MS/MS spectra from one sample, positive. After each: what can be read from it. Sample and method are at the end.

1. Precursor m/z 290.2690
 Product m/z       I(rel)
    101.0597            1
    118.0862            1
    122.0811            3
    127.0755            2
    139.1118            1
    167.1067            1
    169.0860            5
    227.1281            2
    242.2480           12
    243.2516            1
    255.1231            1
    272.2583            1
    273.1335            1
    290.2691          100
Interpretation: Likely formula C16H35NO3 ([M+H]+, ion C16H36NO3+). (p = 0.82). It comes off at 342 s.
Fragment ions: m/z 101.0597 C5H9O2+ (C11H27NO lost) | m/z 118.0862 C5H12NO2+ (C11H24O lost) | m/z 122.0811 C4H12NO3+ (C12H24 lost) | m/z 127.0755 C7H11O2+ (C9H25NO lost) | m/z 139.1118 C9H15O+ (C7H21NO2 lost) | m/z 242.2480 C15H32NO+ (CH4O2 lost) | m/z 272.2583 C16H34NO2+ (H2O lost) | m/z 290.2691 C16H36NO3+ (precursor)
Structure candidates for C16H35NO3 [M+H]+, most likely first: N,N-bis(2-hydroxyethyl)dodecan-1-amine oxide, CCCCCCCCCCCC[N+]([O-])(CCO)CCO 0.20 | other 0.80

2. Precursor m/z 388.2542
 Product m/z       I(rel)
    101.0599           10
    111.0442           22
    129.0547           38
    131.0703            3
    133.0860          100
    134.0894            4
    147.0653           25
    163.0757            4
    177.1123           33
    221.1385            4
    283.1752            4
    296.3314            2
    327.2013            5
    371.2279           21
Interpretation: Best ion formula, uncertain: C16H38NO9+. The call may need more than this one scan. (p = 0.54). It comes off at 37 s.
Fragment ions: m/z 101.0599 C5H9O2+ | m/z 111.0442 C6H7O2+ | m/z 129.0547 C6H9O3+ | m/z 147.0653 C6H11O4+ | m/z 283.1752 C12H27O7+ (C4H11NO2 lost) | m/z 327.2013 C14H31O8+ (C2H7NO lost) | m/z 371.2279 C16H35O9+ (NH3 lost)
Structure candidates for C16H34O9 [M+NH4]+, most likely first: Octaethylene glycol, OCCOCCOCCOCCOCCOCCOCCOCCO 0.36 | other 0.64

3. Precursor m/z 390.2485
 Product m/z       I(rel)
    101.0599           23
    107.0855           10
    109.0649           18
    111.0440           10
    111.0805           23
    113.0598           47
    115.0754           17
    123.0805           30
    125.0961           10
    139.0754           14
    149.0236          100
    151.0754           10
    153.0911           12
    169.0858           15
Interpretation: Best ion formula, uncertain: C19H36NO7+. (p = 0.80). It comes off at 271 s.
Fragment ions: m/z 101.0599 C5H9O2+ | m/z 107.0855 C8H11+ | m/z 109.0649 C7H9O+ | m/z 111.0440 C6H7O2+ | m/z 111.0805 C7H11O+ | m/z 113.0598 C6H9O2+ | m/z 115.0754 C6H11O2+ | m/z 125.0961 C8H13O+ | m/z 139.0754 C8H11O2+ | m/z 149.0236 C8H5O3+ | m/z 151.0754 C9H11O2+ | m/z 153.0911 C9H13O2+ | m/z 169.0858 C9H13O3+

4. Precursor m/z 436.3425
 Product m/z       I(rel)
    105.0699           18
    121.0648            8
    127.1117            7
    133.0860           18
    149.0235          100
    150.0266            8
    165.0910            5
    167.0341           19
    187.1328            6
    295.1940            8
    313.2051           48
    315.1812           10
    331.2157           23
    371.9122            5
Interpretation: Best ion formula, uncertain: C26H46NO4+. Likely class: Benzene and substituted derivatives. (p = 0.88). It comes off at 38 s.
Fragment ions: m/z 105.0699 C8H9+ | m/z 121.0648 C8H9O+ | m/z 127.1117 C8H15O+ | m/z 149.0235 C8H5O3+ | m/z 165.0910 C10H13O2+ | m/z 167.0341 C8H7O4+ | m/z 187.1328 C10H19O3+
Structure candidates for C26H42O4 [M+NH4]+, most likely first: Dinonyl phthalate, CCCCCCCCCOC(=O)c1ccccc1C(=O)OCCCCCCCCC 0.07 | 2-octadecoxycarbonylbenzoic acid, CCCCCCCCCCCCCCCCCCOC(=O)c1ccccc1C(=O)O 0.04 | bis(2-ethylheptyl) benzene-1,2-dicarboxylate, CCCCCC(CC)COC(=O)c1ccccc1C(=O)OCC(CC)CCCCC 0.03 | other 0.86

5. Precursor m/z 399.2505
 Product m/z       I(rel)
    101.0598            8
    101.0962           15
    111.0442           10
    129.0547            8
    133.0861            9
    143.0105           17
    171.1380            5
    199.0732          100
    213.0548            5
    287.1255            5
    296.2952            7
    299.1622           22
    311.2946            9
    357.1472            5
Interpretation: Likely Tri(butoxyethyl)phosphate, CCCCOCCOP(=O)(OCCOCCCC)OCCOCCCC or a close isomer (C18H39O7P, [M+H]+). Likely class: Organic phosphoric acids and derivatives. (p = 0.85). It comes off at 36 s.
Fragment ions: m/z 101.0598 C5H9O2+ | m/z 101.0962 C6H13O+ | m/z 111.0442 C6H7O2+ | m/z 129.0547 C6H9O3+ | m/z 143.0105 C2H8O5P+ | m/z 171.1380 C10H19O2+ | m/z 199.0732 C6H16O5P+ | m/z 287.1255 C10H24O7P+ (C8H16 lost) | m/z 299.1622 C12H28O6P+ (C6H12O lost)
Structure candidates for C18H39O7P [M+H]+, most likely first: Tri(butoxyethyl)phosphate, CCCCOCCOP(=O)(OCCOCCCC)OCCOCCCC 0.43 | other 0.57

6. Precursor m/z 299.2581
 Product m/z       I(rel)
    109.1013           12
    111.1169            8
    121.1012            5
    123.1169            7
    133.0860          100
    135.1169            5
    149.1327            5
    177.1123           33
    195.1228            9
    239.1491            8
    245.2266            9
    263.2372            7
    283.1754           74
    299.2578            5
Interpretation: Best ion formula, uncertain: C18H35O3+. (p = 0.87). It comes off at 37 s.
Fragment ions: m/z 109.1013 C8H13+ (C10H22O3 lost) | m/z 111.1169 C8H15+ (C10H20O3 lost) | m/z 121.1012 C9H13+ (C9H22O3 lost) | m/z 123.1169 C9H15+ (C9H20O3 lost) | m/z 135.1169 C10H15+ (C8H20O3 lost) | m/z 149.1327 C11H17+ (C7H18O3 lost) | m/z 245.2266 C18H29+ (3 H2O lost) | m/z 263.2372 C18H31O+ (2 H2O lost) | m/z 299.2578 C18H35O3+ (precursor)

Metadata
Instrument: Q Exactive
This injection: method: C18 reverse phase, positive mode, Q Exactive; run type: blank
Project: Populus trees 153 microbial isolates
Tags: Populus tree, Plant-microbiome
